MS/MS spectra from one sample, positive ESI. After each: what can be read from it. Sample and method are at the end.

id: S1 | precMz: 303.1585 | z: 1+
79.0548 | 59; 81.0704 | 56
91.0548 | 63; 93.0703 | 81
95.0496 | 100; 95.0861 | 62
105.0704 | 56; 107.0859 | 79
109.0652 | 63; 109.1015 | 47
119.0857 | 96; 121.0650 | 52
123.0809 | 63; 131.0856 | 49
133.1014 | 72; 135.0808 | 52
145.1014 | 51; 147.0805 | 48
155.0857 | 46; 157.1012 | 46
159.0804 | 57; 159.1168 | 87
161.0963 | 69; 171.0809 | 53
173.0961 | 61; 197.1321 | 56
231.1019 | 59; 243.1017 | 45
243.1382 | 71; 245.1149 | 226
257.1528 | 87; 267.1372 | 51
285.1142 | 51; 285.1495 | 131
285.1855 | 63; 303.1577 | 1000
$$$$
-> Ion formula C18H23O4+; adduct and structure open. tR 6.9 min.
Fragment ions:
  m/z 79.0548 C6H7+
  m/z 81.0704 C6H9+
  m/z 91.0548 C7H7+
  m/z 93.0703 C7H9+
  m/z 95.0496 C6H7O+
  m/z 95.0861 C7H11+
  m/z 105.0704 C8H9+
  m/z 107.0859 C8H11+
  m/z 109.0652 C7H9O+
  m/z 109.1015 C8H13+
  m/z 119.0857 C9H11+
  m/z 121.0650 C8H9O+
  m/z 123.0809 C8H11O+
  m/z 147.0805 C10H11O+
  m/z 155.0857 C12H11+
  m/z 157.1012 C12H13+
  m/z 159.0804 C11H11O+
  m/z 159.1168 C12H15+
  m/z 161.0963 C11H13O+
  m/z 171.0809 C12H11O+
  m/z 173.0961 C12H13O+
  m/z 197.1321 C15H17+
  m/z 231.1019 C14H15O3+
  m/z 243.1017 C15H15O3+
  m/z 243.1382 C16H19O2+
  m/z 285.1495 C18H21O3+
  m/z 303.1577 C18H23O4+ (precursor)

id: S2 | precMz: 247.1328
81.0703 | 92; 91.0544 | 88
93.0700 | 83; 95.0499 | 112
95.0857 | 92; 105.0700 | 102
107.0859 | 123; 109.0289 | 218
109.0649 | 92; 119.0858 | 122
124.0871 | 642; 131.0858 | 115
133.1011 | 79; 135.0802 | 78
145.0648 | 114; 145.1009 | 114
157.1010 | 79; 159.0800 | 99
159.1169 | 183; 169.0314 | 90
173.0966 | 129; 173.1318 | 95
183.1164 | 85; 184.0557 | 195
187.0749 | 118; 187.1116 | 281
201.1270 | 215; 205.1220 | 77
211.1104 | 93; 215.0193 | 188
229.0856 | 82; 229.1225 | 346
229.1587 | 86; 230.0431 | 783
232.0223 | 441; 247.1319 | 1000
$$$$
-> Ion formula C15H19O3+; adduct and structure open. tR 6.6 min.
Fragment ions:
  m/z 81.0703 C6H9+
  m/z 91.0544 C7H7+
  m/z 93.0700 C7H9+
  m/z 95.0499 C6H7O+
  m/z 95.0857 C7H11+
  m/z 105.0700 C8H9+
  m/z 107.0859 C8H11+
  m/z 109.0289 C6H5O2+
  m/z 109.0649 C7H9O+
  m/z 119.0858 C9H11+
  m/z 145.0648 C10H9O+
  m/z 157.1010 C12H13+
  m/z 159.0800 C11H11O+
  m/z 159.1169 C12H15+
  m/z 173.0966 C12H13O+
  m/z 173.1318 C13H17+
  m/z 183.1164 C14H15+
  m/z 187.0749 C12H11O2+
  m/z 187.1116 C13H15O+
  m/z 201.1270 C14H17O+
  m/z 205.1220 C13H17O2+
  m/z 229.1225 C15H17O2+
  m/z 247.1319 C15H19O3+ (precursor)

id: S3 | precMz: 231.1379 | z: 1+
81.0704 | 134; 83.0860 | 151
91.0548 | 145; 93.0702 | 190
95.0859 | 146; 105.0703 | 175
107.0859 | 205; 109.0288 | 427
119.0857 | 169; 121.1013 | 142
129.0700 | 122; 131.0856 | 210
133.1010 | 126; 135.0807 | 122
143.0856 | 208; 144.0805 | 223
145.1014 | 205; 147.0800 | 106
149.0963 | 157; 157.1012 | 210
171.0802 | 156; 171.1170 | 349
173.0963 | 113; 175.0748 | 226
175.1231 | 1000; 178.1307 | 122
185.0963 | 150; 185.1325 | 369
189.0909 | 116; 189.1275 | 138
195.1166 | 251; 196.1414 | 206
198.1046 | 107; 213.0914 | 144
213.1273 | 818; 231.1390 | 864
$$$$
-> Ion formula C15H19O2+; adduct and structure open. tR 6.9 min.
Fragment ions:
  m/z 81.0704 C6H9+
  m/z 83.0860 C6H11+
  m/z 91.0548 C7H7+
  m/z 93.0702 C7H9+
  m/z 95.0859 C7H11+
  m/z 105.0703 C8H9+
  m/z 107.0859 C8H11+
  m/z 109.0288 C6H5O2+
  m/z 119.0857 C9H11+
  m/z 129.0700 C10H9+
  m/z 143.0856 C11H11+
  m/z 147.0800 C10H11O+
  m/z 149.0963 C10H13O+
  m/z 157.1012 C12H13+
  m/z 171.0802 C12H11O+
  m/z 171.1170 C13H15+
  m/z 173.0963 C12H13O+
  m/z 175.0748 C11H11O2+
  m/z 185.0963 C13H13O+
  m/z 185.1325 C14H17+
  m/z 189.0909 C12H13O2+
  m/z 189.1275 C13H17O+
  m/z 195.1166 C15H15+
  m/z 198.1046 C14H14O+•
  m/z 213.1273 C15H17O+
  m/z 231.1390 C15H19O2+ (precursor)

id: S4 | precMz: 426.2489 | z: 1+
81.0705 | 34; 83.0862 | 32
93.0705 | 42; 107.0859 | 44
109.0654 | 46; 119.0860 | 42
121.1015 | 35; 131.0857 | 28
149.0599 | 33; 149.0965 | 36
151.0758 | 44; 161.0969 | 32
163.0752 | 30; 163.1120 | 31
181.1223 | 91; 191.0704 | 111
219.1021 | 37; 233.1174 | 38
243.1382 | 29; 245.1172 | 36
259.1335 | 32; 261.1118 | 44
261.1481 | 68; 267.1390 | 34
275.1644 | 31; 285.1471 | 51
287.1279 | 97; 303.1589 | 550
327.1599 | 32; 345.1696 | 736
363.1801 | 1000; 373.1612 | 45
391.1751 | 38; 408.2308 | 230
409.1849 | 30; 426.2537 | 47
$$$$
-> Ranked ion formulas (unconfirmed): C22H36NO7+, score 0.25. tR 6.6 min.

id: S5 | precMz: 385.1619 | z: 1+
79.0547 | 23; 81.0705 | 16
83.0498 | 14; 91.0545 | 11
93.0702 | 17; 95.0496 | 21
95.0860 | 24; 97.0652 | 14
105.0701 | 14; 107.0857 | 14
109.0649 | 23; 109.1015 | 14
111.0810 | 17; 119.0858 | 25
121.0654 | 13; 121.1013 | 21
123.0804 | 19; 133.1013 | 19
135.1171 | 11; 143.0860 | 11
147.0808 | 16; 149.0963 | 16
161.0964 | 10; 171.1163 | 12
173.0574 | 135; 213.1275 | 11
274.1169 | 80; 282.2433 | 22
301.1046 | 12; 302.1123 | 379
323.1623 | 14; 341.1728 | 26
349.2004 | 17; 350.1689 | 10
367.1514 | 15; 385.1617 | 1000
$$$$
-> Ion formula probably C20H26NaO6+. tR 7.1 min.
Fragment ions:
  m/z 79.0547 C6H7+
  m/z 81.0705 C6H9+
  m/z 93.0702 C7H9+
  m/z 95.0496 C6H7O+
  m/z 95.0860 C7H11+
  m/z 109.0649 C7H9O+
  m/z 111.0810 C7H11O+
  m/z 119.0858 C9H11+
  m/z 123.0804 C8H11O+
  m/z 147.0808 C10H11O+
  m/z 149.0963 C10H13O+
  m/z 173.0574 C9H10NaO2+
  m/z 302.1123 C15H19NaO5+•
  m/z 341.1728 C19H26NaO4+
  m/z 367.1514 C20H24NaO5+
  m/z 385.1617 C20H26NaO6+ (precursor)

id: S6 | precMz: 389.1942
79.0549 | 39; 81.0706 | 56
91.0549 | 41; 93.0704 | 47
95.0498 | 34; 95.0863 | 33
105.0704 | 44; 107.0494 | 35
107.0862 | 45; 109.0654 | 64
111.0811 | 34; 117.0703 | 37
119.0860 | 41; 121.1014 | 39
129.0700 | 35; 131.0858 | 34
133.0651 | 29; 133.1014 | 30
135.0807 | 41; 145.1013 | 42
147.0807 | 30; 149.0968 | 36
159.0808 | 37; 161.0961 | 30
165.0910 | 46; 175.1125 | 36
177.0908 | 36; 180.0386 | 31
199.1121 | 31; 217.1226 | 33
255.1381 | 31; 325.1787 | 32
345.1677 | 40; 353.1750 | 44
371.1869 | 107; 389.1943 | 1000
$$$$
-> Ion formula probably C22H29O6+. tR 6.7 min.
Fragment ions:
  m/z 79.0549 C6H7+
  m/z 81.0706 C6H9+
  m/z 91.0549 C7H7+
  m/z 93.0704 C7H9+
  m/z 95.0498 C6H7O+
  m/z 95.0863 C7H11+
  m/z 105.0704 C8H9+
  m/z 107.0494 C7H7O+
  m/z 107.0862 C8H11+
  m/z 109.0654 C7H9O+
  m/z 111.0811 C7H11O+
  m/z 117.0703 C9H9+
  m/z 119.0860 C9H11+
  m/z 129.0700 C10H9+
  m/z 133.0651 C9H9O+
  m/z 147.0807 C10H11O+
  m/z 149.0968 C10H13O+
  m/z 159.0808 C11H11O+
  m/z 161.0961 C11H13O+
  m/z 165.0910 C10H13O2+
  m/z 175.1125 C12H15O+
  m/z 177.0908 C11H13O2+
  m/z 199.1121 C14H15O+
  m/z 217.1226 C14H17O2+
  m/z 255.1381 C17H19O2+
  m/z 353.1750 C22H25O4+
  m/z 371.1869 C22H27O5+
  m/z 389.1943 C22H29O6+ (precursor)

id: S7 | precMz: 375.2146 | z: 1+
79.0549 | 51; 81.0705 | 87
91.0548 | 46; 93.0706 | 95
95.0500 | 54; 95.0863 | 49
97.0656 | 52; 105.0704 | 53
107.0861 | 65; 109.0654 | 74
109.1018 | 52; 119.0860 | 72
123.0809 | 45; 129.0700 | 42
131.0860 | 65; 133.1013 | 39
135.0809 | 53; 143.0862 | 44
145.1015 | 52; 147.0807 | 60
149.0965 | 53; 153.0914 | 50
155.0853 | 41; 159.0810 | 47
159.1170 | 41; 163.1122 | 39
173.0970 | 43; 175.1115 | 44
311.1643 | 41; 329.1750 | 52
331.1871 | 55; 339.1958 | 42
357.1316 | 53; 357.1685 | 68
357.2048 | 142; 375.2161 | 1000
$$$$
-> Ion formula probably C20H32NaO5+. tR 7.0 min.
Fragment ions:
  m/z 79.0549 C6H7+
  m/z 81.0705 C6H9+
  m/z 91.0548 C7H7+
  m/z 93.0706 C7H9+
  m/z 95.0500 C6H7O+
  m/z 95.0863 C7H11+
  m/z 97.0656 C6H9O+
  m/z 105.0704 C8H9+
  m/z 107.0861 C8H11+
  m/z 109.0654 C7H9O+
  m/z 109.1018 C8H13+
  m/z 119.0860 C9H11+
  m/z 123.0809 C8H11O+
  m/z 129.0700 C10H9+
  m/z 143.0862 C11H11+
  m/z 147.0807 C10H11O+
  m/z 149.0965 C10H13O+
  m/z 153.0914 C9H13O2+
  m/z 155.0853 C12H11+
  m/z 159.0810 C11H11O+
  m/z 159.1170 C12H15+
  m/z 163.1122 C11H15O+
  m/z 173.0970 C12H13O+
  m/z 175.1115 C12H15O+
  m/z 357.2048 C20H30NaO4+
  m/z 375.2161 C20H32NaO5+ (precursor)

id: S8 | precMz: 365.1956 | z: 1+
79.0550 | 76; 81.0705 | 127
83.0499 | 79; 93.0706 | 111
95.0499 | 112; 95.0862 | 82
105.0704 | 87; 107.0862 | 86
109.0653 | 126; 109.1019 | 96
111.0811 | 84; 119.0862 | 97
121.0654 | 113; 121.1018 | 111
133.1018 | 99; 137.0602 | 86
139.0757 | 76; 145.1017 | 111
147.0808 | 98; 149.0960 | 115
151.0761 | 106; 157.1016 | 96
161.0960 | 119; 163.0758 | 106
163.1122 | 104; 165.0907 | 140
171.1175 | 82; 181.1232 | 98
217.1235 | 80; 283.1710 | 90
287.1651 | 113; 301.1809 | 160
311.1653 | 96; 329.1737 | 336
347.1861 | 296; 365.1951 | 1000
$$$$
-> Ion formula C20H29O6+; adduct and structure open. tR 6.7 min.
Fragment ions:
  m/z 79.0550 C6H7+
  m/z 81.0705 C6H9+
  m/z 83.0499 C5H7O+
  m/z 93.0706 C7H9+
  m/z 95.0499 C6H7O+
  m/z 95.0862 C7H11+
  m/z 105.0704 C8H9+
  m/z 107.0862 C8H11+
  m/z 109.0653 C7H9O+
  m/z 109.1019 C8H13+
  m/z 111.0811 C7H11O+
  m/z 119.0862 C9H11+
  m/z 121.0654 C8H9O+
  m/z 137.0602 C8H9O2+
  m/z 139.0757 C8H11O2+
  m/z 147.0808 C10H11O+
  m/z 149.0960 C10H13O+
  m/z 151.0761 C9H11O2+
  m/z 157.1016 C12H13+
  m/z 161.0960 C11H13O+
  m/z 163.0758 C10H11O2+
  m/z 163.1122 C11H15O+
  m/z 165.0907 C10H13O2+
  m/z 171.1175 C13H15+
  m/z 181.1232 C11H17O2+
  m/z 217.1235 C14H17O2+
  m/z 287.1651 C18H23O3+
  m/z 301.1809 C19H25O3+
  m/z 311.1653 C20H23O3+
  m/z 347.1861 C20H27O5+
  m/z 365.1951 C20H29O6+ (precursor)

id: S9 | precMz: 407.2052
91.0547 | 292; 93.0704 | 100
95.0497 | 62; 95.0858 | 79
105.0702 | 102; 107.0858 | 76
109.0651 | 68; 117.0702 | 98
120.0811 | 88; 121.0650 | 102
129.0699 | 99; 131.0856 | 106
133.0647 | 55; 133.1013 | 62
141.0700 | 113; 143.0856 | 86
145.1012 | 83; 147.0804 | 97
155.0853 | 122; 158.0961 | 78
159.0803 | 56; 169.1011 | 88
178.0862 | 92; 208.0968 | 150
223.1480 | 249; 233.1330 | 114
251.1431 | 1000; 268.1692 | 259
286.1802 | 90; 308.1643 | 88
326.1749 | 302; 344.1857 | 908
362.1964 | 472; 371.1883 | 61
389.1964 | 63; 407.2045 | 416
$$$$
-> Ion formula probably C22H31O7+. A better scan would help confirm this. tR 6.6 min.

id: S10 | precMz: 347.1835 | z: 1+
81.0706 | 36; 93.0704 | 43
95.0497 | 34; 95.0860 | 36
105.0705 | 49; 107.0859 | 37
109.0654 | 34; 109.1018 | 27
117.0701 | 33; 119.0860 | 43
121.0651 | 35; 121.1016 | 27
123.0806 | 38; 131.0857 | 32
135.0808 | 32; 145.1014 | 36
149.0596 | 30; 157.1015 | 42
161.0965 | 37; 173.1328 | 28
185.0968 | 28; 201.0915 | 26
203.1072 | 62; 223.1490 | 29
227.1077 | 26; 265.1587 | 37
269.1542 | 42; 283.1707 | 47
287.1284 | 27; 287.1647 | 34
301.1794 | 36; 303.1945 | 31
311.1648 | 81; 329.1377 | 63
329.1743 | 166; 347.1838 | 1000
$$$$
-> Ion formula probably C20H27O5+. A better scan would help confirm this. tR 6.6 min.
Fragment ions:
  m/z 81.0706 C6H9+
  m/z 93.0704 C7H9+
  m/z 95.0497 C6H7O+
  m/z 95.0860 C7H11+
  m/z 105.0705 C8H9+
  m/z 107.0859 C8H11+
  m/z 109.0654 C7H9O+
  m/z 109.1018 C8H13+
  m/z 117.0701 C9H9+
  m/z 119.0860 C9H11+
  m/z 121.0651 C8H9O+
  m/z 123.0806 C8H11O+
  m/z 149.0596 C9H9O2+
  m/z 157.1015 C12H13+
  m/z 161.0965 C11H13O+
  m/z 173.1328 C13H17+
  m/z 185.0968 C13H13O+
  m/z 201.0915 C13H13O2+
  m/z 203.1072 C13H15O2+
  m/z 223.1490 C17H19+
  m/z 227.1077 C15H15O2+
  m/z 265.1587 C19H21O+
  m/z 269.1542 C18H21O2+
  m/z 283.1707 C19H23O2+
  m/z 287.1284 C17H19O4+
  m/z 287.1647 C18H23O3+
  m/z 301.1794 C19H25O3+
  m/z 311.1648 C20H23O3+
  m/z 329.1743 C20H25O4+
  m/z 347.1838 C20H27O5+ (precursor)

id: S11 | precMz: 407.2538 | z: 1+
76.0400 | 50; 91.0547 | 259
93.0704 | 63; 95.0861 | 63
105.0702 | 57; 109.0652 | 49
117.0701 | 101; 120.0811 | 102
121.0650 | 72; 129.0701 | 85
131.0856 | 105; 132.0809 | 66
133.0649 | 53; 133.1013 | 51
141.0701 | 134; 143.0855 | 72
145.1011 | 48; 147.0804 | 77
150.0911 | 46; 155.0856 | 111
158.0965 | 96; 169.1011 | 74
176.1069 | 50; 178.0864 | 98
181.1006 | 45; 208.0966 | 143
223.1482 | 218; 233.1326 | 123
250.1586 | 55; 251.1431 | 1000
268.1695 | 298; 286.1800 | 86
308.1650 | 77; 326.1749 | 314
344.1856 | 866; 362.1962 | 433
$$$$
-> Losses from the precursor: C2H7N to 362.1962. Small ions: 169.1011 C13H13+, 158.0965 C11H12N+, 155.0856 C12H11+, 143.0855 C11H11+, 141.0701 C11H9+, 132.0809 C9H10N+, 129.0701 C10H9+, 121.0650 C8H9O+, 120.0811 C8H10N+, 117.0701 C9H9+, 105.0702 C8H9+, 95.0861 C7H11+, 93.0704 C7H9+, 91.0547 C7H7+, 76.0400 C2H6NO2+. Possible markers: 91.0547 (benzyl or tropylium). Ranked ion formulas (unconfirmed): C22H35N2O5+, score 0.34. tR 6.5 min.

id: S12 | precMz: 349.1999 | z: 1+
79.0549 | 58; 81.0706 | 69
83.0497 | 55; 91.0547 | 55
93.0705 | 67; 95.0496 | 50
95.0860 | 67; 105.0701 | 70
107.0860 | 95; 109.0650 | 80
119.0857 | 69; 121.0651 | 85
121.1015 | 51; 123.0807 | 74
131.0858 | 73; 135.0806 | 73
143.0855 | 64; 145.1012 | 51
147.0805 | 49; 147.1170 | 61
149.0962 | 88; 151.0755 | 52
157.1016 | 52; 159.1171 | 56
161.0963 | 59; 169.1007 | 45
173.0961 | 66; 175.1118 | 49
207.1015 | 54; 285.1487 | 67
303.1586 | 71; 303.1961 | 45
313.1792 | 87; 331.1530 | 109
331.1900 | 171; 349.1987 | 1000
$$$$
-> Losses from the precursor: H2O to 331.1900, 2 H2O to 313.1792, CH2O2 to 303.1961, C2H6O to 303.1586. Small ions: 159.1171 C12H15+, 157.1016 C12H13+, 149.0962 C10H13O+, 147.1170 C11H15+, 143.0855 C11H11+, 123.0807 C8H11O+, 121.0651 C8H9O+, 119.0857 C9H11+, 109.0650 C7H9O+, 107.0860 C8H11+, 105.0701 C8H9+, 95.0860 C7H11+, 95.0496 C6H7O+, 93.0705 C7H9+, 91.0547 C7H7+, 83.0497 C5H7O+, 81.0706 C6H9+, 79.0549 C6H7+. Possible markers: 91.0547 (benzyl or tropylium). tR 6.9 min.

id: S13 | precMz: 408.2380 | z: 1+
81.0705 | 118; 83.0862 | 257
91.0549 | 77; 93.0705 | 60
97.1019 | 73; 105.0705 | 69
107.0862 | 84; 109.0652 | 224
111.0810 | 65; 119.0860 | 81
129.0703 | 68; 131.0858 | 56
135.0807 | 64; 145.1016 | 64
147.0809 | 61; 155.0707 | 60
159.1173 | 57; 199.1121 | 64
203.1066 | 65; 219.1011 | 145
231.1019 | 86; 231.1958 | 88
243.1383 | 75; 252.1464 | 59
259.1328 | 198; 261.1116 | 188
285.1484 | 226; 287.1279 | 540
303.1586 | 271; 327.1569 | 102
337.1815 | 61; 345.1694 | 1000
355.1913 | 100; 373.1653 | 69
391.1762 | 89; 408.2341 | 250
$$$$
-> Ranked ion formulas (unconfirmed): C22H34NO6+, score 0.60. Assuming C22H34NO6+: peaks explained: 355.1913 C22H27O4+, 345.1694 C20H25O5+, 337.1815 C22H25O3+, 303.1586 C18H23O4+, 261.1116 C15H17O4+, 259.1328 C16H19O3+, 243.1383 C16H19O2+, 231.1958 C13H27O3+, 231.1019 C14H15O3+, 219.1011 C13H15O3+, 203.1066 C13H15O2+, 199.1121 C14H15O+, 159.1173 C12H15+, 155.0707 C8H11O3+, 147.0809 C10H11O+, 129.0703 C10H9+, 119.0860 C9H11+, 111.0810 C7H11O+, 109.0652 C7H9O+, 107.0862 C8H11+, 105.0705 C8H9+, 97.1019 C7H13+, 93.0705 C7H9+, 91.0549 C7H7+, 83.0862 C6H11+, 81.0705 C6H9+. tR 6.9 min.

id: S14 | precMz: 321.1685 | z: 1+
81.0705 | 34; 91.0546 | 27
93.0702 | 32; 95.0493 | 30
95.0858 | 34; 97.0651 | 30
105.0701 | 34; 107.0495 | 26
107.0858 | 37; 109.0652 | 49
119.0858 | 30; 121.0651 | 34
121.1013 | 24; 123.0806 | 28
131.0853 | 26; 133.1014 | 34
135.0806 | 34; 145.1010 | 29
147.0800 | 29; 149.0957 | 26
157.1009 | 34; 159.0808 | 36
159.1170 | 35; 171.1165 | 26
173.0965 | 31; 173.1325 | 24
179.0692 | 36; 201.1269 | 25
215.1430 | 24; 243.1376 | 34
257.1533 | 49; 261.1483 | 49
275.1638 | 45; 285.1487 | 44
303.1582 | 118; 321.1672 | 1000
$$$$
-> Losses from the precursor: H2O to 303.1582, CH2O2 to 275.1638, C2H4O2 to 261.1483, CH2O2 + H2O to 257.1533. Small ions: 173.1325 C13H17+, 171.1165 C13H15+, 159.1170 C12H15+, 157.1009 C12H13+, 123.0806 C8H11O+, 121.0651 C8H9O+, 119.0858 C9H11+, 109.0652 C7H9O+, 107.0858 C8H11+, 107.0495 C7H7O+, 105.0701 C8H9+, 97.0651 C6H9O+, 95.0858 C7H11+, 95.0493 C6H7O+, 93.0702 C7H9+, 91.0546 C7H7+, 81.0705 C6H9+. Possible markers: 91.0546 (benzyl or tropylium). tR 6.6 min.

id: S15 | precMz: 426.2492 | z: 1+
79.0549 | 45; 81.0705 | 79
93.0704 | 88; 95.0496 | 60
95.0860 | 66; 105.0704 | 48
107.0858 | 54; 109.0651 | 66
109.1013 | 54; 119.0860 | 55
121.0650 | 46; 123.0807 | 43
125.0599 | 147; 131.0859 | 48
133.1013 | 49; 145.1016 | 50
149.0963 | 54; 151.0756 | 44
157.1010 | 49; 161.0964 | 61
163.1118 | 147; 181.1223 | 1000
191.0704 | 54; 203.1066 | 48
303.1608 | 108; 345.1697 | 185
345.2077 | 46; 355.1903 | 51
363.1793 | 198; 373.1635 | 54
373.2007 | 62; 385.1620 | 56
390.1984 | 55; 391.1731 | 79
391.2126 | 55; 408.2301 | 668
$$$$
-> Small ions: 163.1118 C11H15O+, 149.0963 C10H13O+, 125.0599 C7H9O2+, 119.0860 C9H11+, 109.1013 C8H13+, 109.0651 C7H9O+, 107.0858 C8H11+, 95.0860 C7H11+, 95.0496 C6H7O+, 93.0704 C7H9+, 81.0705 C6H9+. tR 7.0 min.

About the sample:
Source given for the study: environmental samples
Mass spectrometer: Q Exactive
Material: seawater dissolved organic matter
Method: IODA acquisition, positive mode
Data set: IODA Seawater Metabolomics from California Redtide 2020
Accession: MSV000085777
